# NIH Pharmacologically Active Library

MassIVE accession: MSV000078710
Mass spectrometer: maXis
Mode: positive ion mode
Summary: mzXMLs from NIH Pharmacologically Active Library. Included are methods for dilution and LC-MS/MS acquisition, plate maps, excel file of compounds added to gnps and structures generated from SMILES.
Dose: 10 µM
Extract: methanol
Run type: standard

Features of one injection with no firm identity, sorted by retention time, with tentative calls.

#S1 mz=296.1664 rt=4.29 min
strong (>30%): 165.0699 [C13H9+ (loss of C6H13NO2)] 228.0775 181.0661 [C13H9O+ (loss of C6H13NO)] 153.0706 [C12H9+ (loss of C7H13NO2)] 195.0786 [C14H11O+ (loss of C5H11NO)] 182.0729 196.0880 166.0768 152.0627 197.0942 [C14H13O+ (loss of C5H9NO)] 154.0757
medium (5-30%): 224.0840 167.0827 223.0760 [C15H11O2+ (loss of C4H11N)] 229.0830 180.0554 180.0784 [C13H10N+ (loss of C6H12O2)] 213.0899 [C14H13O2+ (loss of C5H9N)]
ID: Tentative composition C19H22NO2+. (p = 0.59)

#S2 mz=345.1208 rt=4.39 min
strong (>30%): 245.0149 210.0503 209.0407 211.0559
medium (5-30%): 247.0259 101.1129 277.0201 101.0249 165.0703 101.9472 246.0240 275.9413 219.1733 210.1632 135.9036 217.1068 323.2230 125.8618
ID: The ion is C19H22ClN2S+. Some main peaks are unassigned, so the spectrum may be mixed.

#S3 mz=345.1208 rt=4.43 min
strong (>30%): 210.0503 245.0161 [C14H10ClS+ (loss of C5H12N2)]
medium (5-30%): 247.0164 212.0394 211.0560 246.0227 165.0710
weak (<5%): 213.0439 166.0791 209.0407 [C14H9S+ (loss of C5H13ClN2)] 214.0265 113.9656 207.8588 208.0386 248.0187 106.8663 197.1283 177.0688
ID: [M+H]+ of C19H21ClN2S; best candidate, uncertain: Clorotepine, CN1CCN(C2Cc3ccccc3Sc3ccc(Cl)cc32)CC1. This scan alone may not settle the call. (p = 0.54).
Structure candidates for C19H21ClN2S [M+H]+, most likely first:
Clorotepine, CN1CCN(C2Cc3ccccc3Sc3ccc(Cl)cc32)CC1, p=54%
CN1CCN(C2Cc3cc(Cl)ccc3Sc3ccccc32)CC1, p=3%
CN1CCN(C2Cc3ccccc3Sc3cccc(Cl)c32)CC1, p=3%
something else, p=40%

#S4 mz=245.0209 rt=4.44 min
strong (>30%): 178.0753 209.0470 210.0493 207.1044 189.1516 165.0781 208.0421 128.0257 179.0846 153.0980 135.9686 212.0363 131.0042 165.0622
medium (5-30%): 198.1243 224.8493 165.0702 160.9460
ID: Tentative composition C14H10ClS+. May be an in-source fragment. Some main peaks are unassigned, so the spectrum may be mixed.

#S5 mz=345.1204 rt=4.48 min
strong (>30%): 210.0501 245.0194 [C14H10ClS+ (loss of C5H12N2)]
medium (5-30%): 247.0172 246.0218 212.0382 211.0527 213.0423 209.0403 [C14H9S+ (loss of C5H13ClN2)] 165.0690 [C13H9+ (loss of C6H13ClN2S)] 178.0765
weak (<5%): 214.0369 208.0305 244.0176 177.0641 184.0383 248.0194 166.0806
ID: [M+H]+ of C19H21ClN2S; best candidate, uncertain: Clorotepine, CN1CCN(C2Cc3ccccc3Sc3ccc(Cl)cc32)CC1. This scan alone may not settle the call. (p = 0.51).
Structure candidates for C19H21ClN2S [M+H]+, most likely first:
Clorotepine, CN1CCN(C2Cc3ccccc3Sc3ccc(Cl)cc32)CC1, p=51%
CN1CCN(C2Cc3ccccc3Sc3cc(Cl)ccc32)CC1, p=7%
CN1CCN(C2Cc3cc(Cl)ccc3Sc3ccccc32)CC1, p=3%
something else, p=39%

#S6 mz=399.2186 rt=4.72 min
strong (>30%): 251.1431 [C18H19O+ (loss of C6H12O4)] 187.1146 211.1088 [C15H15O+ (loss of C9H16O4)] 213.1260 [C15H17O+ (loss of C9H14O4)] 237.1286 [C17H17O+ (loss of C7H14O4)] 145.1032 212.1171 135.0786 [C9H11O+] 197.0949 [C14H13O+] 161.0970 [C11H13O+] 106.0757 143.0837 [C11H11+] 261.1269 177.0901 [C11H13O2+] 223.1139 196.0885 155.0844 [C12H11+] 238.1342
ID: Tentative composition C24H31O5+. (p = 0.69).
Structure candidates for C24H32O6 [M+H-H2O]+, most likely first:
Methylprednisolone acetate, CC(=O)OCC(=O)C1(O)CCC2C3CC(C)C4=CC(=O)C=CC4(C)C3C(O)CC21C, p=30%
something else, p=70%

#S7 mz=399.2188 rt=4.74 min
strong (>30%): 121.0651 [C8H9O+] 211.1131 [C15H15O+ (loss of C9H16O4)] 253.1561 [C18H21O+ (loss of C6H10O4)] 135.0802 [C9H11O+] 187.1118 [C13H15O+] 209.0970 [C15H13O+ (loss of C9H18O4)] 213.1335 236.1146 235.1106 [C17H15O+ (loss of C7H16O4)] 196.0877 251.1428 [C18H19O+ (loss of C6H12O4)] 161.0963 [C11H13O+] 167.0853 [C13H11+] 193.1048 [C8H17O5+] 137.0603 [C8H9O2+] 225.1194 180.0911 205.0947
ID: Tentative composition C24H31O5+. (p = 0.89).
Structure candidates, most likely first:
Methylprednisolone acetate, CC(=O)OCC(=O)C1(O)CCC2C3CC(C)C4=CC(=O)C=CC4(C)C3C(O)CC21C as [M+H-H2O]+, p=30%
CC(=O)OCC(=O)C1=CCC2C3CC(C)C4=CC(=O)C=CC4(C)C3C(O)CC12C as [M+H]+, p=4%
something else, p=66%

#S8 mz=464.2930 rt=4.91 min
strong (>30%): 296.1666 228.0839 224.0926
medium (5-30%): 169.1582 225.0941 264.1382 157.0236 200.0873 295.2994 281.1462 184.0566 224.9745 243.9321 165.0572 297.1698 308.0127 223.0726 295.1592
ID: Tentative composition C28H38N3O3+. This scan alone may not settle the call.
